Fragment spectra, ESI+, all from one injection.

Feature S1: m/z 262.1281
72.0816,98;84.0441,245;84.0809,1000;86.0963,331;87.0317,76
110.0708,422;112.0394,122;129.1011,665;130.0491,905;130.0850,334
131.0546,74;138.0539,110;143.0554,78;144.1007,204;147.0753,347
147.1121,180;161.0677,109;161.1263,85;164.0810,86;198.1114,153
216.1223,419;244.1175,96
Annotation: Ion C11H20NO6+, likely [M+H]+ of C11H19NO6; structure open. Class: Carboxylic acids and derivatives. Elutes at 20 s.
Peaks:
  m/z 244.1175 C11H18NO5+ (H2O lost)
  m/z 216.1223 C10H18NO4+ (CH2O2 lost)
  m/z 198.1114 C10H16NO3+ (CH2O2 + H2O lost)
  m/z 144.1007 C7H14NO2+
  m/z 138.0539 C7H8NO2+
  m/z 130.0850 C6H12NO2+
  m/z 130.0491 C5H8NO3+
  m/z 112.0394 C5H6NO2+
  m/z 86.0963 C5H12N+
  m/z 84.0809 C5H10N+
  m/z 84.0441 C4H6NO+
  m/z 72.0816 C4H10N+

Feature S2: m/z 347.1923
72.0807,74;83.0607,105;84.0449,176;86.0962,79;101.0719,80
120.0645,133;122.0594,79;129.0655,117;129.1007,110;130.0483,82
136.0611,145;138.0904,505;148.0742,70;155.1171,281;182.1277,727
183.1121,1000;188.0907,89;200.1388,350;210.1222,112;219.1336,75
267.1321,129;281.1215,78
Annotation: Tentatively Gln-Val-Thr, CC(C)C(NC(=O)C(N)CCC(N)=O)C(=O)NC(C(=O)O)C(C)O or a related isomer (C14H26N4O6, [M+H]+). Elutes at 21 s.
Chance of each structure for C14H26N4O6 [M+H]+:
  Gln-Val-Thr, CC(C)C(NC(=O)C(N)CCC(N)=O)C(=O)NC(C(=O)O)C(C)O: 0.54
  not listed: 0.46
Peaks:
  m/z 219.1336 C9H19N2O4+
  m/z 210.1222 C10H16N3O2+
  m/z 200.1388 C9H18N3O2+
  m/z 188.0907 C8H14NO4+
  m/z 183.1121 C9H15N2O2+
  m/z 182.1277 C9H16N3O+
  m/z 155.1171 C8H15N2O+
  m/z 138.0904 C8H12NO+
  m/z 136.0611 C4H10NO4+
  m/z 129.0655 C5H9N2O2+
  m/z 122.0594 C7H8NO+
  m/z 120.0645 C4H10NO3+
  m/z 101.0719 C4H9N2O+
  m/z 86.0962 C5H12N+
  m/z 84.0449 C4H6NO+
  m/z 83.0607 C4H7N2+
  m/z 72.0807 C4H10N+

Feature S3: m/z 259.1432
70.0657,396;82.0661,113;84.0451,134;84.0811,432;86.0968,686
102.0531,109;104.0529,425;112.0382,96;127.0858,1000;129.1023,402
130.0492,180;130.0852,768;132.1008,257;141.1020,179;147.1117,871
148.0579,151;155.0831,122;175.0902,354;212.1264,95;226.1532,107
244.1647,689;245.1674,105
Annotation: Fragments with one fitting formula: 86.0968 C5H12N+, 84.0811 C5H10N+, 84.0451 C4H6NO+, 82.0661 C5H8N+, 70.0657 C4H8N+. Commonly read as 86.0968 (leucine or isoleucine immonium), 84.0811 (lysine or pipecolate immonium), 70.0657 (proline immonium), though other structures fit. Candidate ion formulas, none certain: C15H19N2O2+, score 0.16. Elutes at 23 s.

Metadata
Source: Mus musculus
Mass spectrometer: impact
Sample: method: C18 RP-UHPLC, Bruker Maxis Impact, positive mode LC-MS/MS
